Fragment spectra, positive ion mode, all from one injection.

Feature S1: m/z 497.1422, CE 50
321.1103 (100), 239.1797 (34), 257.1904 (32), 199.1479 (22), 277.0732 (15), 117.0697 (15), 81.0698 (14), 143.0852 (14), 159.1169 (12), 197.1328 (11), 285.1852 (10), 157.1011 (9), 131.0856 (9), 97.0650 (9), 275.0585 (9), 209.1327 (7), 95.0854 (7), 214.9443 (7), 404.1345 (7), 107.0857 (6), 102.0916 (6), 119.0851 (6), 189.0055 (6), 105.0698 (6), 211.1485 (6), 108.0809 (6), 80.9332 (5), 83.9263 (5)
Tentative composition C24H26NaO10+. (p = 0.62).
Annotated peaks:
  81.0698: C6H9+
  95.0854: C7H11+
  97.0650: C6H9O+
  105.0698: C8H9+
  107.0857: C8H11+
  117.0697: C9H9+
  119.0851: C9H11+
  131.0856: C10H11+
  143.0852: C11H11+
  157.1011: C12H13+
  159.1169: C12H15+
  197.1328: C15H17+
  199.1479: C15H19+
  209.1327: C16H17+
  211.1485: C16H19+
  214.9443: C4NaO9+
  239.1797: C18H23+
  321.1103: C18H18NaO4+ loss of C6H8O6

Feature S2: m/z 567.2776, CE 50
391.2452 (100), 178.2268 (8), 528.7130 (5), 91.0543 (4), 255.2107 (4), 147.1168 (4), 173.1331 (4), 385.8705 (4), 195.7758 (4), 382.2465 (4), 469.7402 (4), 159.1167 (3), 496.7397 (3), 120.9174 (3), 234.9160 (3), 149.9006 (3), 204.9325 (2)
Neutral losses: C6H8O6 to 391.2452. Ranked ion formulas (unconfirmed): C27H44NaO11+, score 0.08.

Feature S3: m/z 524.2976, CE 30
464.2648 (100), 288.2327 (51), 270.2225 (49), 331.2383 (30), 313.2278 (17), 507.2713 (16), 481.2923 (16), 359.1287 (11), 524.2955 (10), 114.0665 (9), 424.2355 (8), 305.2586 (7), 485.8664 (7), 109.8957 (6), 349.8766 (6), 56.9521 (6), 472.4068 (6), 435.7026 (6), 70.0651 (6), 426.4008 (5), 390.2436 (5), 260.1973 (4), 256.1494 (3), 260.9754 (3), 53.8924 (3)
Likely formula C26H41N3O8 ([M+H]+, ion C26H42N3O8+). A better scan would help confirm this. (p = 0.78).
Annotated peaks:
  70.0651: C4H8N+
  114.0665: C4H8N3O+
  270.2225: C19H28N+
  288.2327: C19H30NO+
  305.2586: C19H33N2O+
  313.2278: C20H29N2O+
  331.2383: C20H31N2O2+ loss of C6H11NO6
  464.2648: C25H38NO7+ loss of CH4N2O
  481.2923: C25H41N2O7+ loss of HNCO
  507.2713: C26H39N2O8+ loss of NH3
  524.2955: C26H42N3O8+ (precursor)

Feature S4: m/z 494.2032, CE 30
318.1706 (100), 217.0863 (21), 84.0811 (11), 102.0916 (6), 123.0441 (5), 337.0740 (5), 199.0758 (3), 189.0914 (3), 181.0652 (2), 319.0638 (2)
Likely formula C24H31NO10 ([M+H]+, ion C24H32NO10+). (p = 0.77).
Annotated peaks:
  84.0811: C5H10N+
  102.0916: C5H12NO+
  123.0441: C7H7O2+
  217.0863: C13H13O3+
  318.1706: C18H24NO4+ loss of C6H8O6

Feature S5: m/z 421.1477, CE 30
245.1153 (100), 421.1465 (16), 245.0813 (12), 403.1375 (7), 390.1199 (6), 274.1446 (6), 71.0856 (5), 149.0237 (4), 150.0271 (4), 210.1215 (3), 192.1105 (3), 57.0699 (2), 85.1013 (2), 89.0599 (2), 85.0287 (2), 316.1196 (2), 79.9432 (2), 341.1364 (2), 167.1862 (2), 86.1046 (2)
Likely formula C19H26O9 ([M+Na]+, ion C19H26NaO9+). (p = 0.72).
Annotated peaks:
  71.0856: C5H11+
  245.0813: C14H13O4+ loss of C5H13NaO5
  245.1153: C13H18NaO3+ loss of C6H8O6
  403.1375: C19H24NaO8+ loss of H2O
  421.1465: C19H26NaO9+ (precursor)

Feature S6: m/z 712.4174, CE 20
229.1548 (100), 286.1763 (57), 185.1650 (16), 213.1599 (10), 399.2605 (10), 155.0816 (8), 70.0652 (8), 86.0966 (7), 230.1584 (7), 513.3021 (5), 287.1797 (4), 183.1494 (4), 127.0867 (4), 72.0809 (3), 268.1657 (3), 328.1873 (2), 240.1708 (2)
Low-mass fragments fit 155.0816 C7H11N2O2+, 86.0966 C5H12N+, 70.0652 C4H8N+. Ranked ion formulas (unconfirmed): C39H58N3O9+, score 0.39.

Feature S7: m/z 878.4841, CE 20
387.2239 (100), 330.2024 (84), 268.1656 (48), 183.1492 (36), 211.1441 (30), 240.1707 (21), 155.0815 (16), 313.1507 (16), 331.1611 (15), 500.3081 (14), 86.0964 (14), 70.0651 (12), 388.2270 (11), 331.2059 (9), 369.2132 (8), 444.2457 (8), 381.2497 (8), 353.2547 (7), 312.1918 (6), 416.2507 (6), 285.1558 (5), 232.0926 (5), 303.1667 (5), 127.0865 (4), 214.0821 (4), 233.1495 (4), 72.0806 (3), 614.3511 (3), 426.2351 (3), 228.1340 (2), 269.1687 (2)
Low-mass fragments fit 155.0815 C7H11N2O2+, 86.0964 C5H12N+, 70.0651 C4H8N+.

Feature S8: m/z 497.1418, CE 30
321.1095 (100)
Likely formula C24H26O10 ([M+Na]+, ion C24H26NaO10+). (p = 0.86).
Annotated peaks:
  321.1095: C18H18NaO4+ loss of C6H8O6

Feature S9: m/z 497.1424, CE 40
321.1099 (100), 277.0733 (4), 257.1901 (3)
Likely formula C24H26O10 ([M+Na]+, ion C24H26NaO10+). (p = 0.86).
Annotated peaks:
  321.1099: C18H18NaO4+ loss of C6H8O6

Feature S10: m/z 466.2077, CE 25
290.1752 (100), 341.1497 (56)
Likely formula C23H31NO9 ([M+H]+, ion C23H32NO9+). A better scan would help confirm this. (p = 0.92).
Annotated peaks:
  290.1752: C17H24NO3+ loss of C6H8O6

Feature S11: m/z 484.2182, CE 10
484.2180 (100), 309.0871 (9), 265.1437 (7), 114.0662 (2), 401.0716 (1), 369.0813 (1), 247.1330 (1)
Ion formula C23H34NO10+; adduct and structure open. Another ion of the same compound would help confirm this.

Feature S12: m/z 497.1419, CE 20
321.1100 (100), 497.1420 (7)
Tentative composition C24H26NaO10+. (p = 0.64).
Annotated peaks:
  321.1100: C18H18NaO4+ loss of C6H8O6
  497.1420: C24H26NaO10+ (precursor)

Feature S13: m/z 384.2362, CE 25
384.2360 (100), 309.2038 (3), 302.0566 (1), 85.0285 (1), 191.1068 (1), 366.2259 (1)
Neutral losses: H2O to 366.2259, C2H5NO2 to 309.2038. Low-mass fragments fit 85.0285 C4H5O2+.

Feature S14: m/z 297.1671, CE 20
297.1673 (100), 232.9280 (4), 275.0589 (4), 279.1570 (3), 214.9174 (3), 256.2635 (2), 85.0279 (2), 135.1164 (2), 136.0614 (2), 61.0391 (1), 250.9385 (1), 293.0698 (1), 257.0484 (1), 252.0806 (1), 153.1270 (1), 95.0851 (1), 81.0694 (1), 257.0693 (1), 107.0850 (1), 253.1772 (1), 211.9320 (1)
Tentative composition C14H26NaO5+. The call may need more than this one scan.

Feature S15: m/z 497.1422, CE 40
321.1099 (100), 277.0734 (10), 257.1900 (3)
Likely formula C24H26O10 ([M+Na]+, ion C24H26NaO10+). (p = 0.86).
Annotated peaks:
  321.1099: C18H18NaO4+ loss of C6H8O6

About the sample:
Source given for the study: Homo sapiens
Study: Recurrent unidentified spectra of human urine (consensus spectra)
